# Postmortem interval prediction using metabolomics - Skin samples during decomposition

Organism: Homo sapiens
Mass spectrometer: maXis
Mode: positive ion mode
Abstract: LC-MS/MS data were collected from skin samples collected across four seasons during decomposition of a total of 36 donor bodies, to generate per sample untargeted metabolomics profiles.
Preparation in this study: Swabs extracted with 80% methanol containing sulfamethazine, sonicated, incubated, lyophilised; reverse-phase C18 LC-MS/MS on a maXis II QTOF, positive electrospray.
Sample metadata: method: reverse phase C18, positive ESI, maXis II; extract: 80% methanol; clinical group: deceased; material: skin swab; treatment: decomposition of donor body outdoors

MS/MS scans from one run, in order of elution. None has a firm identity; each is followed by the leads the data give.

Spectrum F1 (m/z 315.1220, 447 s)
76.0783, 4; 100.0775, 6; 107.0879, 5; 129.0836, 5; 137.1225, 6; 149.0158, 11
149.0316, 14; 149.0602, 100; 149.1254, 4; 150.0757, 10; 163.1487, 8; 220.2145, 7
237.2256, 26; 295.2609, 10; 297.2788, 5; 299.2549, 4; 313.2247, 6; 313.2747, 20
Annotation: [M+H]+ of C18H18O5, probably Diethylene glycol dibenzoate, O=C(OCCOCCOC(=O)c1ccccc1)c1ccccc1. A better scan would help confirm this. Confidence 0.76.
Possible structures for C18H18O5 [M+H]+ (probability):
- Diethylene glycol dibenzoate, O=C(OCCOCCOC(=O)c1ccccc1)c1ccccc1 (0.76)
- something else (0.24)
Peak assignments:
- 149.0602: C9H9O2+ (piece *CCOC(=O)c1ccccc1)

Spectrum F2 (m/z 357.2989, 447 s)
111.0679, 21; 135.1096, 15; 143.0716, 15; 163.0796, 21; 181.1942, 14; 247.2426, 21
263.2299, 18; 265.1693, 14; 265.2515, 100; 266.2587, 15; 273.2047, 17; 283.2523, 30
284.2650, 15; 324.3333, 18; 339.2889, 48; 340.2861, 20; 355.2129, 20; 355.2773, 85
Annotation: Composition C21H41O4+; not identified further.

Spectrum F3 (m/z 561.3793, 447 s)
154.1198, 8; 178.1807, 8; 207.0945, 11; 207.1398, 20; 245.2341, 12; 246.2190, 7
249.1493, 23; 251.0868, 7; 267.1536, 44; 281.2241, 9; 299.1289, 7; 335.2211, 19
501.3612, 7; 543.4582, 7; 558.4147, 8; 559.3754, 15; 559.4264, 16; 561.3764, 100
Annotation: Precursor loses C2H4O2 to 501.3612. No confident formula. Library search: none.

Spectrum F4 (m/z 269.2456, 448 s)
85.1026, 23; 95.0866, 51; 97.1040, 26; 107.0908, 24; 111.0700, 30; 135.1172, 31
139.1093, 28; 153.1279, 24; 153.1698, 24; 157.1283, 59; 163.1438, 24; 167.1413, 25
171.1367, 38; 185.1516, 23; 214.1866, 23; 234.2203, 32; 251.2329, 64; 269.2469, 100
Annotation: Tentative composition C17H33O2+. Much of the strong signal is not assigned to this ion.

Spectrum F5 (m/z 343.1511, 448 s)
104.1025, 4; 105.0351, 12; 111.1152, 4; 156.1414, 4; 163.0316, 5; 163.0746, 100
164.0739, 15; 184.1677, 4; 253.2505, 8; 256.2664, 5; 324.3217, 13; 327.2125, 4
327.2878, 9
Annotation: Tentatively Di(propylene glycol) dibenzoate, CC(COCC(C)OC(=O)c1ccccc1)OC(=O)c1ccccc1 (C20H22O5, [M+H]+). A better scan would help confirm this. Confidence 0.59.
Possible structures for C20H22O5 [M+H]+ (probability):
- Di(propylene glycol) dibenzoate, CC(COCC(C)OC(=O)c1ccccc1)OC(=O)c1ccccc1 (0.59)
- 2-(2-benzoyloxypropoxy)propyl benzoate, CC(COC(=O)c1ccccc1)OCC(C)OC(=O)c1ccccc1 (0.06)
- 3-(3-benzoyloxypropoxy)propyl benzoate, O=C(OCCCOCCCOC(=O)c1ccccc1)c1ccccc1 (0.05)
- something else (0.30)
Peak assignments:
- 105.0351: C7H5O+
- 111.1152: C8H15+
- 163.0746: C10H11O2+

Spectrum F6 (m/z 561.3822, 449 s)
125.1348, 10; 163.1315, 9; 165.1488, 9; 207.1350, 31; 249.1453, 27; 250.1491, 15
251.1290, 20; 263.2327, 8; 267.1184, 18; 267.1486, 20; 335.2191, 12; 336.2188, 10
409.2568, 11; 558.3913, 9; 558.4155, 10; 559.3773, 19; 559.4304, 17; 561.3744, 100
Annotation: Fragments with one fitting formula: 163.1315 C8H19O3+. No confident formula. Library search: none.

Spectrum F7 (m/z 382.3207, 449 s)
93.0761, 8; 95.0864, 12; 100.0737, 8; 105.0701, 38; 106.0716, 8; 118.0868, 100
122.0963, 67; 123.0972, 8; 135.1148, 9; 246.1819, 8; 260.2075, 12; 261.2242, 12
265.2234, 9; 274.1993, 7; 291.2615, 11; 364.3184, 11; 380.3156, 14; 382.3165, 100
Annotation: Precursor loses C3H9NO2 to 291.2615. Fragments with one fitting formula: 118.0868 C5H12NO2+, 95.0864 C7H11+. No confident formula. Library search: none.

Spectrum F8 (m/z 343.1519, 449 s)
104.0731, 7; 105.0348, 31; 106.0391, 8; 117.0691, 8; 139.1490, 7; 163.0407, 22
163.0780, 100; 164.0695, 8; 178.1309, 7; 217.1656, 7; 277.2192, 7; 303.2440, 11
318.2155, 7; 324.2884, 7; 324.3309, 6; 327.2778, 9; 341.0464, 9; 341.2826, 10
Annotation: Tentative composition C20H23O5+. Much of the strong signal is not assigned to this ion.

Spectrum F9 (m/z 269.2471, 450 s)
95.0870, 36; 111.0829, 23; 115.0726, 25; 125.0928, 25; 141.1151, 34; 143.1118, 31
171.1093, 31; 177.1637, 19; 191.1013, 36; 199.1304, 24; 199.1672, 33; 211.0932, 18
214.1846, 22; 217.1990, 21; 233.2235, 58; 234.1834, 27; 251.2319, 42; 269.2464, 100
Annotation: Composition C17H33O2+; not identified further. A better scan would help confirm this. Much of the strong signal is not assigned to this ion.

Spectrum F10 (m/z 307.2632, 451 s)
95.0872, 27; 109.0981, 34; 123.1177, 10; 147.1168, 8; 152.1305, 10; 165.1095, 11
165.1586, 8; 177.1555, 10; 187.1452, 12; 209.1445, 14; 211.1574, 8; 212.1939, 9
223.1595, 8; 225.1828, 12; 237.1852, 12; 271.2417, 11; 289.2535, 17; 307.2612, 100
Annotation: Composition C20H35O2+; not identified further.

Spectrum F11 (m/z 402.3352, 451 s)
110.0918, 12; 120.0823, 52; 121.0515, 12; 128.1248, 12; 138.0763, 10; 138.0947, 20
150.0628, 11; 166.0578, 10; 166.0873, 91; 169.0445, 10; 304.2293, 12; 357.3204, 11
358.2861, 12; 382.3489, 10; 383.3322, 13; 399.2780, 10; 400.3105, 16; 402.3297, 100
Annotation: Ranked ion formulas (unconfirmed): C26H44NO2+ 0.32. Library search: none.

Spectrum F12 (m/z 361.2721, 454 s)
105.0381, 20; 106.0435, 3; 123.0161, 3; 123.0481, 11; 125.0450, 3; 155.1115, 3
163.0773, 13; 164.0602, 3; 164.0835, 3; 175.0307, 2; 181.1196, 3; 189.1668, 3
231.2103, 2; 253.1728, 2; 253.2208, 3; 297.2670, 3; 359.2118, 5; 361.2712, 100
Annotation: Composition C21H38NaO3+; not identified further. This ion alone may not settle the call.

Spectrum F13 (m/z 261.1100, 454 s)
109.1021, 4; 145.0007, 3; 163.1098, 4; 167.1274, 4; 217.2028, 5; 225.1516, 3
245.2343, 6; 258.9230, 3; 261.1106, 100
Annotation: Composition C13H18NaO4+; not identified further. This ion alone may not settle the call.

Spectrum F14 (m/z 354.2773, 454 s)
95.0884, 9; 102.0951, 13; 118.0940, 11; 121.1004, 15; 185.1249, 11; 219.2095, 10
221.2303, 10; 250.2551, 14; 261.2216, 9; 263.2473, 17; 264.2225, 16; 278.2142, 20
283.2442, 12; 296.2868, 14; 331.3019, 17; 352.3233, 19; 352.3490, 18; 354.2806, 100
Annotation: Tentative composition C22H37NNaO+. This ion alone may not settle the call.

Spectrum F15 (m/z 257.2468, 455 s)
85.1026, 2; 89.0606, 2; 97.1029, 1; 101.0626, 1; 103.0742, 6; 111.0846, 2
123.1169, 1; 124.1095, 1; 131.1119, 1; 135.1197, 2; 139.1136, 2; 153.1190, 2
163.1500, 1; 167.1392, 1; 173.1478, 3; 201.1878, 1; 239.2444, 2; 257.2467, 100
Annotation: Composition C16H33O2+; not identified further.

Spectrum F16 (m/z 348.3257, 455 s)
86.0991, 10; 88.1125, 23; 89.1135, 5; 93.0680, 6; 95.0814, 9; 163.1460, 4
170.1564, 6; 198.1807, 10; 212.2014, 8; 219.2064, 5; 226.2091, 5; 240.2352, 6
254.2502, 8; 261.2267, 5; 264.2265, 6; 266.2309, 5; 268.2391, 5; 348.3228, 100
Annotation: Composition C23H42NO+; not identified further.

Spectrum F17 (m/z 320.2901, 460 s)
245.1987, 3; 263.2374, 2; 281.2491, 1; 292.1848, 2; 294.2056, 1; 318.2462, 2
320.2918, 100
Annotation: Tentative composition C19H39NNaO+. This ion alone may not settle the call.

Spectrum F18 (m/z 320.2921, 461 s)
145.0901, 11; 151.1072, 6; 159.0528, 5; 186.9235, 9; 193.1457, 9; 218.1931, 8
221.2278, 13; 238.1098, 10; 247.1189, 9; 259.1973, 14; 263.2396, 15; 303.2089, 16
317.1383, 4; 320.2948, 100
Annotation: Tentative composition C19H39NNaO+. This ion alone may not settle the call.

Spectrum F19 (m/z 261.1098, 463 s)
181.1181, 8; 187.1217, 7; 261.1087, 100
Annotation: Composition C13H18NaO4+; not identified further. This ion alone may not settle the call.

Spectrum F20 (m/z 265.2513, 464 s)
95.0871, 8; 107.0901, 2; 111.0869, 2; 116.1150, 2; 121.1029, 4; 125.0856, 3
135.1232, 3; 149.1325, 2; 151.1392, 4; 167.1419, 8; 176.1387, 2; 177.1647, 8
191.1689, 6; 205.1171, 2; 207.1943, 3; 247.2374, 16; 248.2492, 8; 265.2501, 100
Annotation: Tentative composition C18H33O+.

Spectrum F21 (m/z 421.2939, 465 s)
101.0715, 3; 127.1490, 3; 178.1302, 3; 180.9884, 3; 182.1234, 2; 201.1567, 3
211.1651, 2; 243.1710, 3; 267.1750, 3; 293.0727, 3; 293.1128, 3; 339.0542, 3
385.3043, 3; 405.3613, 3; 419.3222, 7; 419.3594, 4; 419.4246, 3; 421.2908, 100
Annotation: Tentative composition C23H42NaO5+. This ion alone may not settle the call.

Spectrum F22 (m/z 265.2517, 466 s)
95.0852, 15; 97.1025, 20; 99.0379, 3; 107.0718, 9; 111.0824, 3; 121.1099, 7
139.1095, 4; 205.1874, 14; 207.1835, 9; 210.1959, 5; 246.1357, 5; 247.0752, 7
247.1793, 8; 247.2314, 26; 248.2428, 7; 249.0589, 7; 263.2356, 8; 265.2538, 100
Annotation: Composition C18H33O+; not identified further. A better scan would help confirm this.

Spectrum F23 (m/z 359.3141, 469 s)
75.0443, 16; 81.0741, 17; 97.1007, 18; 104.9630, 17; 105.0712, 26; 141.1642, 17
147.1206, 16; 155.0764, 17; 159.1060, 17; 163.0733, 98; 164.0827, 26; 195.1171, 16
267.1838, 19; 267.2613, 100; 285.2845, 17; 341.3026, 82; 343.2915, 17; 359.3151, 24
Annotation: Composition C21H43O4+; not identified further. A better scan would help confirm this. Much of the strong signal is not assigned to this ion.

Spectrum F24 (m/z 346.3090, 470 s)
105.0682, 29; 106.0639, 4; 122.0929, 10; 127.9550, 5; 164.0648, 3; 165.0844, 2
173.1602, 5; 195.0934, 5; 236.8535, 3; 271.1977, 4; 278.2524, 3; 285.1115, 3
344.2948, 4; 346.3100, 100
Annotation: [M+H]+ of C23H39NO; probably N-(2-phenylethyl)pentadecanamide, CCCCCCCCCCCCCCC(=O)NCCc1ccccc1 or a near isomer.

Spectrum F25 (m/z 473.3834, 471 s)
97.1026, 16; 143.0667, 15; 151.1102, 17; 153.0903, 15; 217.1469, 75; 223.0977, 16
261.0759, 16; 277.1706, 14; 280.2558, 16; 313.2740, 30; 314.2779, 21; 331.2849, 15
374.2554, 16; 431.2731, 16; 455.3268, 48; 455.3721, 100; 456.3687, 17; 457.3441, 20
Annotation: Composition C27H53O6+; not identified further. A better scan would help confirm this. Much of the strong signal is not assigned to this ion.
